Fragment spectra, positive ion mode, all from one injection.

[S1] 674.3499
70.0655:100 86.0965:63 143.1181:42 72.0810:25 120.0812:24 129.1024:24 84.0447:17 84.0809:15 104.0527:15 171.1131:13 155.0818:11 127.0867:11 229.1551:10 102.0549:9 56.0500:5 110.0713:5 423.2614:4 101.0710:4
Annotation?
Small ions: 171.1131 C8H15N2O2+, 155.0818 C7H11N2O2+, 143.1181 C7H15N2O+, 129.1024 C6H13N2O+, 127.0867 C6H11N2O+, 120.0812 C8H10N+, 102.0549 C4H8NO2+, 86.0965 C5H12N+, 84.0809 C5H10N+, 84.0447 C4H6NO+, 72.0810 C4H10N+, 70.0655 C4H8N+. Often a marker: 120.0812 (phenylalanine immonium), 86.0965 (leucine or isoleucine immonium), 84.0809 (lysine or pipecolate immonium); isomers are possible. It comes off at 3.4 min.

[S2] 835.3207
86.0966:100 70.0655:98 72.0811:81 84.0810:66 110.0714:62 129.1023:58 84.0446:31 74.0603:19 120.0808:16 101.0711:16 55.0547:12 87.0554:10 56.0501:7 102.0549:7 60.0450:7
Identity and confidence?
Small ions: 129.1023 C6H13N2O+, 120.0808 C8H10N+, 110.0714 C5H8N3+, 102.0549 C4H8NO2+, 101.0711 C4H9N2O+, 87.0554 C3H7N2O+, 86.0966 C5H12N+, 84.0810 C5H10N+, 84.0446 C4H6NO+, 74.0603 C3H8NO+, 72.0811 C4H10N+, 70.0655 C4H8N+, 60.0450 C2H6NO+, 56.0501 C3H6N+, 55.0547 C4H7+. Often a marker: 120.0808 (phenylalanine immonium), 110.0714 (histidine immonium), 86.0966 (leucine or isoleucine immonium); isomers are possible. It comes off at 3.4 min.

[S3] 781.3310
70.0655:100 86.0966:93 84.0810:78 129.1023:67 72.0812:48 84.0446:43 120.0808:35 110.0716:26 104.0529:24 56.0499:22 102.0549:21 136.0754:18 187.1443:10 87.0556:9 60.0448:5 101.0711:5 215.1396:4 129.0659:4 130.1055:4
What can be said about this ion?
Small ions: 129.1023 C6H13N2O+, 120.0808 C8H10N+, 102.0549 C4H8NO2+, 87.0556 C3H7N2O+, 86.0966 C5H12N+, 84.0810 C5H10N+, 84.0446 C4H6NO+, 72.0812 C4H10N+, 70.0655 C4H8N+, 56.0499 C3H6N+. Often a marker: 120.0808 (phenylalanine immonium), 86.0966 (leucine or isoleucine immonium), 84.0810 (lysine or pipecolate immonium); isomers are possible. It comes off at 3.7 min.

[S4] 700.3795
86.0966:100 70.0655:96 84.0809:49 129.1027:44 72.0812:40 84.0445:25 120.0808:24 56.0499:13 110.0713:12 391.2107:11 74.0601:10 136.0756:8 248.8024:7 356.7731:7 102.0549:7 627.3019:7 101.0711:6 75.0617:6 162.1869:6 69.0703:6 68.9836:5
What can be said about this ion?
Small ions: 129.1027 C6H13N2O+, 120.0808 C8H10N+, 110.0713 C5H8N3+, 102.0549 C4H8NO2+, 101.0711 C4H9N2O+, 86.0966 C5H12N+, 84.0809 C5H10N+, 84.0445 C4H6NO+, 74.0601 C3H8NO+, 72.0812 C4H10N+, 70.0655 C4H8N+, 69.0703 C5H9+, 56.0499 C3H6N+. Often a marker: 120.0808 (phenylalanine immonium), 86.0966 (leucine or isoleucine immonium), 84.0809 (lysine or pipecolate immonium); isomers are possible. It comes off at 3.7 min.

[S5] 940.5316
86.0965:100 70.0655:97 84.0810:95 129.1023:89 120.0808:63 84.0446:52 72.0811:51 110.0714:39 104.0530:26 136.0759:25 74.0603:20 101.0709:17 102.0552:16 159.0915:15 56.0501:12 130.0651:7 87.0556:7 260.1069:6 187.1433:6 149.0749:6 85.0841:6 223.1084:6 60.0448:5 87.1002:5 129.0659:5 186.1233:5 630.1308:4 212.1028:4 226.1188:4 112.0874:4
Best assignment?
Small ions: 159.0915 C10H11N2+, 136.0759 C8H10NO+, 130.0651 C9H8N+, 129.1023 C6H13N2O+, 129.0659 C5H9N2O2+, 120.0808 C8H10N+, 110.0714 C5H8N3+, 102.0552 C4H8NO2+, 101.0709 C4H9N2O+, 87.0556 C3H7N2O+, 86.0965 C5H12N+, 84.0810 C5H10N+, 84.0446 C4H6NO+, 74.0603 C3H8NO+, 72.0811 C4H10N+, 70.0655 C4H8N+, 60.0448 C2H6NO+, 56.0501 C3H6N+. Often a marker: 159.0915 (tryptophan immonium), 136.0759 (tyrosine immonium), 120.0808 (phenylalanine immonium); isomers are possible. It comes off at 3.9 min.

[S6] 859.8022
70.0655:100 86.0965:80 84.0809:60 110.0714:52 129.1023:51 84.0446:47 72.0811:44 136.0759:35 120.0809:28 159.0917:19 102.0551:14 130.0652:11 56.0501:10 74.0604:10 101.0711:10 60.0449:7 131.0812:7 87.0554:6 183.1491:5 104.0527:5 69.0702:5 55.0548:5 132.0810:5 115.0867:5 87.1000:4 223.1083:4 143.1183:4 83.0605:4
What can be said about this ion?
Small ions: 159.0917 C10H11N2+, 136.0759 C8H10NO+, 131.0812 C5H11N2O2+, 130.0652 C9H8N+, 129.1023 C6H13N2O+, 120.0809 C8H10N+, 110.0714 C5H8N3+, 102.0551 C4H8NO2+, 101.0711 C4H9N2O+, 87.0554 C3H7N2O+, 86.0965 C5H12N+, 84.0809 C5H10N+, 84.0446 C4H6NO+, 74.0604 C3H8NO+, 72.0811 C4H10N+, 70.0655 C4H8N+, 69.0702 C5H9+, 60.0449 C2H6NO+, 56.0501 C3H6N+. Often a marker: 159.0917 (tryptophan immonium), 136.0759 (tyrosine immonium), 120.0809 (phenylalanine immonium); isomers are possible. It comes off at 4.4 min.

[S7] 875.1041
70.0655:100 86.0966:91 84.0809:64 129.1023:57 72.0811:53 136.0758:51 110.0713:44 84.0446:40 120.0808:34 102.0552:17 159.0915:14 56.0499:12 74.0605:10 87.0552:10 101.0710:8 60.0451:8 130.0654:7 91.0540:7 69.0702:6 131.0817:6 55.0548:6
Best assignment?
Small ions: 159.0915 C10H11N2+, 136.0758 C8H10NO+, 131.0817 C5H11N2O2+, 130.0654 C9H8N+, 129.1023 C6H13N2O+, 120.0808 C8H10N+, 110.0713 C5H8N3+, 102.0552 C4H8NO2+, 101.0710 C4H9N2O+, 91.0540 C7H7+, 87.0552 C3H7N2O+, 86.0966 C5H12N+, 84.0809 C5H10N+, 84.0446 C4H6NO+, 74.0605 C3H8NO+, 72.0811 C4H10N+, 70.0655 C4H8N+, 69.0702 C5H9+, 60.0451 C2H6NO+, 56.0499 C3H6N+, 55.0548 C4H7+. Often a marker: 136.0758 (tyrosine immonium), 120.0808 (phenylalanine immonium), 110.0713 (histidine immonium); isomers are possible. It comes off at 4.5 min.

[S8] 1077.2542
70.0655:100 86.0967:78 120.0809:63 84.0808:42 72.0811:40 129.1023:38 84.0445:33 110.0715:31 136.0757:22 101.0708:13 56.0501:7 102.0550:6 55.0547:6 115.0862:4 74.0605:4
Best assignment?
Small ions: 136.0757 C8H10NO+, 129.1023 C6H13N2O+, 120.0809 C8H10N+, 110.0715 C5H8N3+, 102.0550 C4H8NO2+, 101.0708 C4H9N2O+, 86.0967 C5H12N+, 84.0808 C5H10N+, 84.0445 C4H6NO+, 72.0811 C4H10N+, 70.0655 C4H8N+, 56.0501 C3H6N+, 55.0547 C4H7+. Often a marker: 136.0757 (tyrosine immonium), 120.0809 (phenylalanine immonium), 110.0715 (histidine immonium); isomers are possible. It comes off at 4.5 min.
